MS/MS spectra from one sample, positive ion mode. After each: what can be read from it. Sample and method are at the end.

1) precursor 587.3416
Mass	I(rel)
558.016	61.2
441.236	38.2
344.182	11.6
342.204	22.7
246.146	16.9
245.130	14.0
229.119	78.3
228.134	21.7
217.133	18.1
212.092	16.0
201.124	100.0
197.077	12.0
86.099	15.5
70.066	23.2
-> Ion formula probably C26H47N6O9+. (p = 0.54). Eluted at 253 s.
Assigned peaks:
246.146: C10H20N3O4+
245.130: C14H17N2O2+
229.119: C10H17N2O4+
228.134: C5H18N5O5+
201.124: C9H17N2O3+
70.066: C4H8N+

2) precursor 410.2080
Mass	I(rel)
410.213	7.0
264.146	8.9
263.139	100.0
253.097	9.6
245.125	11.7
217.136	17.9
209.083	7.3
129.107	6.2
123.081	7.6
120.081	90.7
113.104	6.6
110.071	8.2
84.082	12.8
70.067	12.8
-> By mass alone: 120.081 C8H10N+, 84.082 C5H10N+. Commonly read as 120.081 (phenylalanine immonium), though other structures fit. Formula: undetermined. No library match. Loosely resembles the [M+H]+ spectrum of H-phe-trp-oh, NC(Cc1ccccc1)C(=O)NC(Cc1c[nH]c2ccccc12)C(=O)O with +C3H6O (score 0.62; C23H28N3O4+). Eluted at 254 s.

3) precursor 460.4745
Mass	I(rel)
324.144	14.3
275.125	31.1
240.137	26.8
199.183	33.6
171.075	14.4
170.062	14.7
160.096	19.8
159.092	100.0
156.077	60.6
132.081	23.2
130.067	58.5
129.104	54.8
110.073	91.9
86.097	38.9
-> By mass alone: 132.081 C9H10N+, 130.067 C9H8N+, 129.104 C6H13N2O+, 86.097 C5H12N+. Commonly read as 130.067 (indole methylene), 86.097 (leucine or isoleucine immonium), though other structures fit. Formula: undetermined. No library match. Eluted at 257 s.

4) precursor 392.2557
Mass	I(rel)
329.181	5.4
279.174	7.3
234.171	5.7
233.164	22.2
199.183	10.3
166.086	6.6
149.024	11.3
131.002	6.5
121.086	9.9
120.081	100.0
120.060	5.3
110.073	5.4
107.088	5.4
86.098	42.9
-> Tentatively Phe-Leu-Ile, CCC(C)C(NC(=O)C(CC(C)C)NC(=O)C(N)Cc1ccccc1)C(=O)O or a related isomer (C21H33N3O4, [M+H]+). (p = 0.52). Eluted at 257 s.
Assigned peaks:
279.174: C15H23N2O3+ loss of C6H11NO
234.171: C11H24NO4+ loss of C10H10N2
199.183: C11H23N2O+ loss of C10H11NO3
149.024: C8H5O3+
120.081: C8H10N+
86.098: C5H12N+

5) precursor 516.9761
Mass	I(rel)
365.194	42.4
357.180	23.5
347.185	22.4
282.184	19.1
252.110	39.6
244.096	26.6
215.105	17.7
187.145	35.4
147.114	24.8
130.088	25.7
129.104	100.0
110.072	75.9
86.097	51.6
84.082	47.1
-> By mass alone: 86.097 C5H12N+, 84.082 C5H10N+. Commonly read as 86.097 (leucine or isoleucine immonium), 84.082 (lysine or pipecolate immonium), though other structures fit. Formula: undetermined. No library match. Eluted at 265 s.

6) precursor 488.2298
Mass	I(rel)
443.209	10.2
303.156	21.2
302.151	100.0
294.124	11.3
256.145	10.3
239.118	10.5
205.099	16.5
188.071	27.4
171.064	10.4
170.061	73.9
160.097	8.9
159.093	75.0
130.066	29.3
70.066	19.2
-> [M+H]+ of C27H29N5O4; probably NC(Cc1c[nH]c2ccccc12)C(=O)N1CCCC1C(=O)NC(Cc1c[nH]c2ccccc12)C(=O)O or a near isomer. (p = 0.74). Eluted at 267 s.
Assigned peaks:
443.209: C26H27N4O3+ loss of CH3NO
302.151: C16H20N3O3+ loss of C11H10N2O
294.124: C17H16N3O2+ loss of C10H14N2O2
256.145: C15H18N3O+
205.099: C11H13N2O2+
188.071: C11H10NO2+
170.061: C11H8NO+
159.093: C10H11N2+
130.066: C9H8N+
70.066: C4H8N+
Structure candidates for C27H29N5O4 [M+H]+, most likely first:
NC(Cc1c[nH]c2ccccc12)C(=O)N1CCCC1C(=O)NC(Cc1c[nH]c2ccccc12)C(=O)O 74%
not listed 26%

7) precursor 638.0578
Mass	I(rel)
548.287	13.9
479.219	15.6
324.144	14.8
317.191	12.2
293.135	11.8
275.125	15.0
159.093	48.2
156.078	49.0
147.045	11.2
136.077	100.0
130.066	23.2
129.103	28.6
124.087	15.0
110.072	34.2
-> By mass alone: 159.093 C10H11N2+, 130.066 C9H8N+. Commonly read as 159.093 (tryptophan immonium), 130.066 (indole methylene), though other structures fit. Formula: undetermined. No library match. Eluted at 267 s.

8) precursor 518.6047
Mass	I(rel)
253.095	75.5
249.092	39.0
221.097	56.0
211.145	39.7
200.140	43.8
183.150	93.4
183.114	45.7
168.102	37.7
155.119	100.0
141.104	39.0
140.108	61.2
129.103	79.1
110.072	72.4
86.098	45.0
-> By mass alone: 110.072 C5H8N3+, 86.098 C5H12N+. Commonly read as 110.072 (histidine immonium), 86.098 (leucine or isoleucine immonium), though other structures fit. Formula: undetermined. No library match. Eluted at 268 s.

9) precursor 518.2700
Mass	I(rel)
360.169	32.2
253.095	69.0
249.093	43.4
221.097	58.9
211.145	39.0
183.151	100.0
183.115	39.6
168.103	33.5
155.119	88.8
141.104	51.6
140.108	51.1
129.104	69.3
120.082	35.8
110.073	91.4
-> By mass alone: 141.104 C7H13N2O+, 129.104 C6H13N2O+, 120.082 C8H10N+. Commonly read as 120.082 (phenylalanine immonium), though other structures fit. Formula: undetermined. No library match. Eluted at 270 s.

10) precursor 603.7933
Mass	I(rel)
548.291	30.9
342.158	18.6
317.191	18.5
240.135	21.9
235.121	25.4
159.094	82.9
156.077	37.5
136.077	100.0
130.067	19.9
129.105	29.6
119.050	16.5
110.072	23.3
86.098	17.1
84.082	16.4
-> By mass alone: 130.067 C9H8N+, 84.082 C5H10N+. Commonly read as 130.067 (indole methylene), 84.082 (lysine or pipecolate immonium), though other structures fit. Formula: undetermined. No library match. Eluted at 272 s.

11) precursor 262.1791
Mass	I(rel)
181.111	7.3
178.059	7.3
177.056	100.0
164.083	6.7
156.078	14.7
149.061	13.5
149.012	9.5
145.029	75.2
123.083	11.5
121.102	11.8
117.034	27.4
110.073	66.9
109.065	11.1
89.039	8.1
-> By mass alone: 121.102 C9H13+, 89.039 C7H5+. Formula: undetermined. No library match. Eluted at 290 s.

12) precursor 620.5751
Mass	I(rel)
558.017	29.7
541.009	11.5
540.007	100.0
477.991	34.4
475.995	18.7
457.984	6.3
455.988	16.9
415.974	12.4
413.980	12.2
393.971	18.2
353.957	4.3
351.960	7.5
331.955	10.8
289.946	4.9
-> Reads as inorganic or metal-containing ion. (p = 0.80). Eluted at 293 s.

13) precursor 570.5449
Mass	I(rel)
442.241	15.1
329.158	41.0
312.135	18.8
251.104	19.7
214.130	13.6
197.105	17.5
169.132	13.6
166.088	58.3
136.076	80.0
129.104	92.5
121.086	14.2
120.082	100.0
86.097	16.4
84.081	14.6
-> By mass alone: 129.104 C6H13N2O+, 120.082 C8H10N+, 86.097 C5H12N+, 84.081 C5H10N+. Commonly read as 120.082 (phenylalanine immonium), 86.097 (leucine or isoleucine immonium), though other structures fit. Formula: undetermined. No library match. Eluted at 296 s.

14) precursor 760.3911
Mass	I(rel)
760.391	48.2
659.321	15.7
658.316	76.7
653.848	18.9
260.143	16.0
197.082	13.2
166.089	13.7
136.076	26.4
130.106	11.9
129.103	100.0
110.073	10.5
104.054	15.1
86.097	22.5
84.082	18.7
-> By mass alone: 86.097 C5H12N+, 84.082 C5H10N+. Commonly read as 86.097 (leucine or isoleucine immonium), 84.082 (lysine or pipecolate immonium), though other structures fit. Formula: undetermined. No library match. Eluted at 297 s.

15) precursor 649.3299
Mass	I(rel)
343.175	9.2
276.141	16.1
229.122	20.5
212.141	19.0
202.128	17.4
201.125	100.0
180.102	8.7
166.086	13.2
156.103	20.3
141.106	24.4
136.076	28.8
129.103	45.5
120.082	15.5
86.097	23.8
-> By mass alone: 120.082 C8H10N+, 86.097 C5H12N+. Commonly read as 120.082 (phenylalanine immonium), 86.097 (leucine or isoleucine immonium), though other structures fit. Formula: undetermined. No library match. Eluted at 300 s.

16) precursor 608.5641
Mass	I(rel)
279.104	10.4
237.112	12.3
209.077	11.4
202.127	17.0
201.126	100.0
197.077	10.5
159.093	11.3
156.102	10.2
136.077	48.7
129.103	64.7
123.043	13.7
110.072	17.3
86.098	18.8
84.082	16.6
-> By mass alone: 86.098 C5H12N+, 84.082 C5H10N+. Commonly read as 86.098 (leucine or isoleucine immonium), 84.082 (lysine or pipecolate immonium), though other structures fit. Formula: undetermined. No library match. Eluted at 301 s.

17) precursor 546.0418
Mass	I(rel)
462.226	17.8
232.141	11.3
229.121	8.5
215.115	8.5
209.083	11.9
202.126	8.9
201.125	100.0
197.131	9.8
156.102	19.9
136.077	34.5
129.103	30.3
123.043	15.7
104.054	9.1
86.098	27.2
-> By mass alone: 86.098 C5H12N+. Commonly read as 86.098 (leucine or isoleucine immonium), though other structures fit. Formula: undetermined. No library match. Eluted at 303 s.

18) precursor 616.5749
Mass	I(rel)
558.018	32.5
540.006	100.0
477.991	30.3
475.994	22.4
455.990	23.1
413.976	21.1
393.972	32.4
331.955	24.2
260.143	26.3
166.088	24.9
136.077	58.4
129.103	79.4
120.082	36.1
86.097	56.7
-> By mass alone: 120.082 C8H10N+, 86.097 C5H12N+. Commonly read as 120.082 (phenylalanine immonium), 86.097 (leucine or isoleucine immonium), though other structures fit. Formula: undetermined. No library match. Eluted at 304 s.

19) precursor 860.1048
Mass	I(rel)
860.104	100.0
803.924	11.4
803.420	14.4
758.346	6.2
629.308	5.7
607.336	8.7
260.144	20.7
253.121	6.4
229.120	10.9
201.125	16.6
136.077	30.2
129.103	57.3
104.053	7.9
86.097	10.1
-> By mass alone: 86.097 C5H12N+. Commonly read as 86.097 (leucine or isoleucine immonium), though other structures fit. Formula: undetermined. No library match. Eluted at 311 s.

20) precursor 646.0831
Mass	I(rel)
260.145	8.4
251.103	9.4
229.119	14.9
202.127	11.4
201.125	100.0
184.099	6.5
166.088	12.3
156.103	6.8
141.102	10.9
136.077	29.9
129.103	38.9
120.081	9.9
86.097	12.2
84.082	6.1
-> By mass alone: 86.097 C5H12N+, 84.082 C5H10N+. Formula: undetermined. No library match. Eluted at 313 s.

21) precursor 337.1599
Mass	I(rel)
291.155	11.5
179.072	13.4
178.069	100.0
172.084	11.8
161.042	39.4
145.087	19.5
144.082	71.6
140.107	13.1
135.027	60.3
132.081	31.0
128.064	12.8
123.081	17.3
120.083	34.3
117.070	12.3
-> Likely formula C17H24N2O3S ([M+H]+, ion C17H25N2O3S+). (p = 0.78). Eluted at 332 s.
Assigned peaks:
291.155: C16H23N2OS+ loss of CH2O2
178.069: C10H12NS+ loss of C7H13NO3
161.042: C10H9S+ loss of C7H16N2O3
144.082: C10H10N+ loss of C7H15NO3S
140.107: C8H14NO+ loss of C9H11NO2S
135.027: C8H7S+
132.081: C9H10N+
128.064: C10H8+•
123.081: C8H11O+
120.083: C8H10N+
117.070: C9H9+

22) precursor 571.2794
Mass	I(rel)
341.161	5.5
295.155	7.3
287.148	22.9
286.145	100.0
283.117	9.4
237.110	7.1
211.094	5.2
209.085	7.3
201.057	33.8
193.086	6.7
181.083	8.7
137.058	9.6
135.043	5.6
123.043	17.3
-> Ion formula probably C34H39N2O6+. A better scan would help confirm this. (p = 0.73). Eluted at 362 s.
Assigned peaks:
295.155: C16H23O5+
286.145: C17H20NO3+
237.110: C8H17N2O6+
211.094: C6H15N2O6+
201.057: C12H9O3+
181.083: C5H13N2O5+

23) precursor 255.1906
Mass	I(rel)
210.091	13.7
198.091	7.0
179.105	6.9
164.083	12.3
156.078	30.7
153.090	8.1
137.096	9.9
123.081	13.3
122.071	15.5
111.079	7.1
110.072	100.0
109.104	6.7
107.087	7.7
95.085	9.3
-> By mass alone: 107.087 C8H11+. Formula: undetermined. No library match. Eluted at 377 s.

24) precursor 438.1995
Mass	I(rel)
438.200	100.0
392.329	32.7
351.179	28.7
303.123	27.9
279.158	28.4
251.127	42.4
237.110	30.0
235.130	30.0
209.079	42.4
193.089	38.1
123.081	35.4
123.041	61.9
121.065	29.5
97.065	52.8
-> Ion formula probably C24H30NaO6+. The selected precursor is its M+1 isotope peak. (p = 0.60). Eluted at 377 s.

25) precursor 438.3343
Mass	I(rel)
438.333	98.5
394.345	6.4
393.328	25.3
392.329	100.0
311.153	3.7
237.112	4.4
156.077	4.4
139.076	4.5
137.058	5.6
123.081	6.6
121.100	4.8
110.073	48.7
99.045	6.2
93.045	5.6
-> Ion formula probably C24H44N3O4+. Class: Carboxylic acids and derivatives. (p = 0.65). Eluted at 385 s.
Assigned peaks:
438.333: C24H44N3O4+ precursor
394.345: C23H44N3O2+ loss of CO2
392.329: C23H42N3O2+ loss of CH2O2
156.077: C6H10N3O2+
139.076: C8H11O2+
123.081: C8H11O+
110.073: C5H8N3+
99.045: C5H7O2+
93.045: C5H5N2+
Structure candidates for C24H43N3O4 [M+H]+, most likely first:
CCCCCCCCCCCCCCCCC(O)C(=O)NC(Cc1cnc[nH]1)C(=O)O (in silico) 15%
not listed 85%

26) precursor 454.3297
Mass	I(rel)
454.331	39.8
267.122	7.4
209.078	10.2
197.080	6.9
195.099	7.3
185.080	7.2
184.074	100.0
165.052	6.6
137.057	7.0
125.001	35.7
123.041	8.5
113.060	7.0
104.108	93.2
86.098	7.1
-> Probably LPC O-14:0, C22H48NO6P, as [M+H]+. (p = 0.75). Eluted at 394 s.
Assigned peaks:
454.331: C22H49NO6P+ precursor
184.074: C5H15NO4P+
125.001: C2H6O4P+
113.060: C6H9O2+
104.108: C5H14NO+
86.098: C5H12N+

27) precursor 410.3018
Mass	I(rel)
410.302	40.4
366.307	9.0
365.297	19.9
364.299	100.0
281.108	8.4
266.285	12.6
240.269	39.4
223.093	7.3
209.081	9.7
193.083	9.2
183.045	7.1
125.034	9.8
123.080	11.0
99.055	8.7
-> Losses from the precursor: CH2O2 to 364.299. Candidate ion formulas, none certain: C22H40N3O4+ (75% of fragment height). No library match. Eluted at 395 s.

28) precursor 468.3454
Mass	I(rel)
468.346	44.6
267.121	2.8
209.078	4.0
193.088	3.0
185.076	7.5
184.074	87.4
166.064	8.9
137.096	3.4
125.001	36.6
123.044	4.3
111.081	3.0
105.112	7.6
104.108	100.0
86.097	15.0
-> Tentatively the lipid LPC O-15:0 (C23H50NO6P, [M+H]+). (p = 0.60). Eluted at 412 s.
Assigned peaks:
468.346: C23H51NO6P+ precursor
184.074: C5H15NO4P+
166.064: C5H13NO3P+
125.001: C2H6O4P+
104.108: C5H14NO+
86.097: C5H12N+

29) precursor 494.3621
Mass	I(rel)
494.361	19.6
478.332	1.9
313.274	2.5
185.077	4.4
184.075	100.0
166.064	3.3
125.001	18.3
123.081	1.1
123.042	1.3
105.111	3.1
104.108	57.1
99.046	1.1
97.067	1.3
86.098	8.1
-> Probably LPC O-17:1, C25H52NO6P, as [M+H]+. (p = 0.90). Eluted at 422 s.
Assigned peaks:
494.361: C25H53NO6P+ precursor
184.075: C5H15NO4P+
125.001: C2H6O4P+
104.108: C5H14NO+
86.098: C5H12N+

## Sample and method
Organism listed for the study: Homo sapiens
Acquired on: maXis
Study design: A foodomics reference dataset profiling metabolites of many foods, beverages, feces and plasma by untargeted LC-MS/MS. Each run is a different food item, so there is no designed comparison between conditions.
Preparation in this study: Ethanol extraction of food, fecal and plasma samples; C18 reversed-phase UHPLC, positive polarity, Bruker maXis Impact qTOF LC-MS/MS.
Run details: extract: ethanol; method: C18 RP-UHPLC, positive polarity, Bruker maXis Impact; material: pork.salami
Title: CIAO C18-LC-MS/MS Positive Polarity
Keywords: fecal, plasma, food
